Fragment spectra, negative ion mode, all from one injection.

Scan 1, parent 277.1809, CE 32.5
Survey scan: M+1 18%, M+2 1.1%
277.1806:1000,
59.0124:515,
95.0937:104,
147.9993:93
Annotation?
Best ion formula, uncertain: C17H25O3-. Retention 0.0 min.

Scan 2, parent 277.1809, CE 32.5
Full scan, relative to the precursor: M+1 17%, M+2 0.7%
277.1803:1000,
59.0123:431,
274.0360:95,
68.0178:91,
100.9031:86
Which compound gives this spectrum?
Best ion formula, uncertain: C17H25O3-. Retention 0.2 min.

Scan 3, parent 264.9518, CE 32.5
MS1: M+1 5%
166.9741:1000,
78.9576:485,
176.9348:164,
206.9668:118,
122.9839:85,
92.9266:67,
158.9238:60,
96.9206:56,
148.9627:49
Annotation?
Likely 2,3-Bisphosphoglyceric acid, O=C(O)C(COP(=O)(O)O)OP(=O)(O)O (C3H8O10P2, [M-H]-). Class: Organooxygen compounds. Retention 0.2 min.
Possible structures for C3H8O10P2 [M-H]- (probability): 2,3-Bisphosphoglyceric acid, O=C(O)C(COP(=O)(O)O)OP(=O)(O)O: 0.80 | O=C(O)C(CO)OP(=O)(O)OP(=O)(O)O: 0.03 | other: 0.17
Peak formulas, by exact mass: m/z 122.9839 C2H4O4P- (CH3O6P lost) | m/z 158.9238 HO6P2- (C3H6O4 lost) | m/z 166.9741 C3H4O6P- (H3PO4 lost) | m/z 176.9348 H3O7P2- (C3H4O3 lost)

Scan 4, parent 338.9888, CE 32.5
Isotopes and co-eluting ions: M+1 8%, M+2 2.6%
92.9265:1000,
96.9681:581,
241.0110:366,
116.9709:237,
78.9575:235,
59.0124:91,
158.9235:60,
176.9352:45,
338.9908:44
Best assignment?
Composition C6H13O12P2-; not identified further. A better scan would help confirm this. Much of the strong signal is not assigned to this ion. Retention 0.4 min.

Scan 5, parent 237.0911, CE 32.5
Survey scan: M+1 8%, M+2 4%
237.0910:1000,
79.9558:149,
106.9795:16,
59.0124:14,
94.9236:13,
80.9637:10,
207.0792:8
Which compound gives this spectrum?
Composition C8H17N2O4S-; not identified further. A better scan would help confirm this. Retention 0.4 min.

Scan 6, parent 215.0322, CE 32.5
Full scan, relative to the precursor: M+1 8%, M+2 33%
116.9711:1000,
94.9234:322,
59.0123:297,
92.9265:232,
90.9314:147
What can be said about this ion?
Reads as inorganic or metal-containing ion. Retention 0.4 min.

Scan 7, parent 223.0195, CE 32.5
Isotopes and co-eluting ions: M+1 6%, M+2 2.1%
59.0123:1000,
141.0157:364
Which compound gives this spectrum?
Likely salt cluster ion: C6H9O6Na2-. Retention 0.4 min.

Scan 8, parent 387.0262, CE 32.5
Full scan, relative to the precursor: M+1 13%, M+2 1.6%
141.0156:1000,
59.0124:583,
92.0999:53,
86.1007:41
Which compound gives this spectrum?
Likely salt cluster ion: C10H15O10Na4-. A better scan would help confirm this. Retention 0.4 min.

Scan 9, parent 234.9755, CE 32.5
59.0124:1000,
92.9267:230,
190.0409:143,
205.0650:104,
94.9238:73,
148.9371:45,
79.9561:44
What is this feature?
Reads as inorganic or metal-containing ion. A better scan would help confirm this. The spectrum may be mixed. Retention 0.4 min.

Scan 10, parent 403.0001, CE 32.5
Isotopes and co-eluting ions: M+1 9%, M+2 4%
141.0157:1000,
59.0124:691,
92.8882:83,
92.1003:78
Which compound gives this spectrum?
Likely salt cluster ion: C8H15O12PNa3-. A better scan would help confirm this. Retention 0.4 min.

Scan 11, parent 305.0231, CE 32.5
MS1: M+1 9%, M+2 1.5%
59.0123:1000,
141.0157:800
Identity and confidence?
Likely salt cluster ion: C8H12O8Na3-. Retention 0.4 min.

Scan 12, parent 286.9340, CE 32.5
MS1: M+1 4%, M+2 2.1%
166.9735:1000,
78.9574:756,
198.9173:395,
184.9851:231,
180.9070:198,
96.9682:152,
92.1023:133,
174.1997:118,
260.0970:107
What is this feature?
Composition C3H6NaO10P2-; not identified further. Another ion of the same compound would help confirm this. Retention 0.5 min.

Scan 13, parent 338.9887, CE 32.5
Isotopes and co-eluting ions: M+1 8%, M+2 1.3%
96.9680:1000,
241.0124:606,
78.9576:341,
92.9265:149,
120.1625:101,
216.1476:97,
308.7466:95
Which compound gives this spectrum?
Composition C6H13O12P2-; not identified further. A better scan would help confirm this. Much of the strong signal is not assigned to this ion. Retention 0.5 min.

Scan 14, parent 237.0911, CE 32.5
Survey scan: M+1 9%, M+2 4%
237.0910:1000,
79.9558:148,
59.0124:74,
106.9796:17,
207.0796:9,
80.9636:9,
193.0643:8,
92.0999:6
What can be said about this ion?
Likely 4-(2-Hydroxyethyl)-1-piperazineethanesulfonic acid, O=S(=O)(O)CCN1CCN(CCO)CC1 (C8H18N2O4S, [M-H]-). Retention 0.5 min.

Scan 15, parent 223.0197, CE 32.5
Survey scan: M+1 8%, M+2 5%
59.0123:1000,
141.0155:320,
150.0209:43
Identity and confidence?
Likely salt cluster ion: C6H9O6Na2-. Retention 0.6 min.

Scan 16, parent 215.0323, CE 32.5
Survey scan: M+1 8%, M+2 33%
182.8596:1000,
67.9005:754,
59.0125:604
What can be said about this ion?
Reads as inorganic or metal-containing ion. A better scan would help confirm this. Retention 0.6 min.

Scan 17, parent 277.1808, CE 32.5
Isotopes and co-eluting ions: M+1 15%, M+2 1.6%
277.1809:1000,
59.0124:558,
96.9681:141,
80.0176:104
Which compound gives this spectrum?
Best ion formula, uncertain: C17H25O3-. Retention 0.6 min.

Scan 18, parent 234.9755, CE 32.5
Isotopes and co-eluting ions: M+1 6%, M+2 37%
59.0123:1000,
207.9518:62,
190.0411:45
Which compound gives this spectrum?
Reads as inorganic or metal-containing ion. A better scan would help confirm this. Retention 0.6 min.

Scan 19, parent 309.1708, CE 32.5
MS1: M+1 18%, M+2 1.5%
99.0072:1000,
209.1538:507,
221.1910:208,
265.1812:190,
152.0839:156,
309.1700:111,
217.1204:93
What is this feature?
Best ion formula, uncertain: C17H25O5-. A better scan would help confirm this. Retention 0.6 min.

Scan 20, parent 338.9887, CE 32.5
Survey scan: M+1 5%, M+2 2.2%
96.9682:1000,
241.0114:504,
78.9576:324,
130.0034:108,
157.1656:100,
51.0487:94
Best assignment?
Composition C6H13O12P2-; not identified further. A better scan would help confirm this. Retention 0.6 min.

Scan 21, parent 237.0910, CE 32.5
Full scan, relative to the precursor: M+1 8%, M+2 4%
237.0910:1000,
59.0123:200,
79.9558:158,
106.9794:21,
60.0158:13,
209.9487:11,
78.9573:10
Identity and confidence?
Likely 4-(2-Hydroxyethyl)-1-piperazineethanesulfonic acid, O=S(=O)(O)CCN1CCN(CCO)CC1 (C8H18N2O4S, [M-H]-). Retention 0.7 min.

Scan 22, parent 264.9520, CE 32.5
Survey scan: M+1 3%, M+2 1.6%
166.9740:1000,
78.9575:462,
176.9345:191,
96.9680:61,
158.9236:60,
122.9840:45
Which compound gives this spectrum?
Likely 2,3-Bisphosphoglyceric acid, O=C(O)C(COP(=O)(O)O)OP(=O)(O)O (C3H8O10P2, [M-H]-). Class: Organooxygen compounds. Retention 0.7 min.
Possible structures for C3H8O10P2 [M-H]- (probability): 2,3-Bisphosphoglyceric acid, O=C(O)C(COP(=O)(O)O)OP(=O)(O)O: 0.81 | O=C(O)C(CO)OP(=O)(O)OP(=O)(O)O: 0.03 | other: 0.16
Peak formulas, by exact mass: m/z 122.9840 C2H4O4P- (CH3O6P lost) | m/z 166.9740 C3H4O6P- (H3PO4 lost) | m/z 176.9345 H3O7P2- (C3H4O3 lost)

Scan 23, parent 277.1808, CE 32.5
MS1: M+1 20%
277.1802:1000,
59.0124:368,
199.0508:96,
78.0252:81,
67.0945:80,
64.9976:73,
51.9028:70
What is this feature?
Best ion formula, uncertain: C17H25O3-. Retention 0.7 min.

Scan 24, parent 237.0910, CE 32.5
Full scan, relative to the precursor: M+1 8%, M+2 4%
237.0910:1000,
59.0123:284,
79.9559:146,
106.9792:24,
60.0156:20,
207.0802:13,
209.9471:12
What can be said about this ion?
Likely 4-(2-Hydroxyethyl)-1-piperazineethanesulfonic acid, O=S(=O)(O)CCN1CCN(CCO)CC1 (C8H18N2O4S, [M-H]-). Retention 0.8 min.

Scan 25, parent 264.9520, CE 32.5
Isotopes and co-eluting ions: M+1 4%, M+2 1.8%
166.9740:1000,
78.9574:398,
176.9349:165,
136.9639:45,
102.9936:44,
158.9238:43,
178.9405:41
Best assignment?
Likely 2,3-Bisphosphoglyceric acid, O=C(O)C(COP(=O)(O)O)OP(=O)(O)O (C3H8O10P2, [M-H]-). Class: Organooxygen compounds. Retention 0.8 min.
Possible structures for C3H8O10P2 [M-H]- (probability): 2,3-Bisphosphoglyceric acid, O=C(O)C(COP(=O)(O)O)OP(=O)(O)O: 0.80 | O=C(O)C(CO)OP(=O)(O)OP(=O)(O)O: 0.03 | other: 0.17
Peak formulas, by exact mass: m/z 136.9639 C2H2O5P- (CH5O5P lost) | m/z 158.9238 HO6P2- (C3H6O4 lost) | m/z 166.9740 C3H4O6P- (H3PO4 lost) | m/z 176.9349 H3O7P2- (C3H4O3 lost)

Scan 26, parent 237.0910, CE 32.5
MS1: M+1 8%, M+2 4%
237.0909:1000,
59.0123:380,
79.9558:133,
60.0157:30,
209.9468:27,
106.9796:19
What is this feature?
Likely 4-(2-Hydroxyethyl)-1-piperazineethanesulfonic acid, O=S(=O)(O)CCN1CCN(CCO)CC1 (C8H18N2O4S, [M-H]-). Retention 0.9 min.

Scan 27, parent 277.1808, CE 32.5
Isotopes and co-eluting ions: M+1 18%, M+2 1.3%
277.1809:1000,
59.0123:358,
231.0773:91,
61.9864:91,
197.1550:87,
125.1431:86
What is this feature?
Best ion formula, uncertain: C17H25O3-. Retention 1.1 min.

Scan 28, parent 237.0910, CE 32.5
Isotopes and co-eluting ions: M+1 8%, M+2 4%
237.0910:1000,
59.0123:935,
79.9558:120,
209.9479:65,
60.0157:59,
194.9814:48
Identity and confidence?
Likely 4-(2-Hydroxyethyl)-1-piperazineethanesulfonic acid, O=S(=O)(O)CCN1CCN(CCO)CC1 (C8H18N2O4S, [M-H]-). Much of the strong signal is not assigned to this ion. Retention 1.3 min.

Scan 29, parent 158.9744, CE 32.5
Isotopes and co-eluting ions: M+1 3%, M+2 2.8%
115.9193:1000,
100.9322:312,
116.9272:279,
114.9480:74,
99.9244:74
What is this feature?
Reads as inorganic or metal-containing ion. Retention 1.3 min.

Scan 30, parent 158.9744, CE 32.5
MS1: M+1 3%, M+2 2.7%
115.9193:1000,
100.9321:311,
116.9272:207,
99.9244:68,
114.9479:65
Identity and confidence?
Reads as inorganic or metal-containing ion. Retention 1.5 min.

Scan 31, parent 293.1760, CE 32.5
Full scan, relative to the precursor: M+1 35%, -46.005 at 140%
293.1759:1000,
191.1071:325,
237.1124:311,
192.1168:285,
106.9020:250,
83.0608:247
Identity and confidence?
Best ion formula, uncertain: C17H25O4-. Retention 1.5 min.

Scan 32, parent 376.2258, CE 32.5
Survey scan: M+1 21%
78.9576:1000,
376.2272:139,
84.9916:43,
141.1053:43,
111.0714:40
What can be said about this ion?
Best ion formula, uncertain: C18H35NO5P-. Retention 2.0 min.

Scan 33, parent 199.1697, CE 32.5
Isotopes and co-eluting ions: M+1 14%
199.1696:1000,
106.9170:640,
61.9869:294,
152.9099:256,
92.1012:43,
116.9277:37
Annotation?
Best ion formula, uncertain: C12H23O2-. Much of the strong signal is not assigned to this ion. Retention 2.0 min.

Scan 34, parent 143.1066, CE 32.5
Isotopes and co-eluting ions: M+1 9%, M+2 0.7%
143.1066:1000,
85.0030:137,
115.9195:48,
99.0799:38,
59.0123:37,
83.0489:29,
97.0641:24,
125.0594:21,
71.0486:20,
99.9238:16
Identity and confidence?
Neutral losses: C2H6O to 97.0641. No formula scored well. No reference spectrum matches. Retention 2.0 min.

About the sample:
Organism: Homo sapiens
Instrument: Thermo Q Exactive Orbitrap
Study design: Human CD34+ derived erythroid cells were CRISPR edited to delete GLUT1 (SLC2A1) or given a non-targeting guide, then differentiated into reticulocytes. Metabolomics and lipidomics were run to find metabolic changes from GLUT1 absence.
Method: lipidomics, negative mode
Material: cultured CD34+-derived reticulocytes
Extract: MeOH:MeCN:H2O (5:3:2)
Title: Complete absence of GLUT1 does not impair human terminal erythroid differentiation
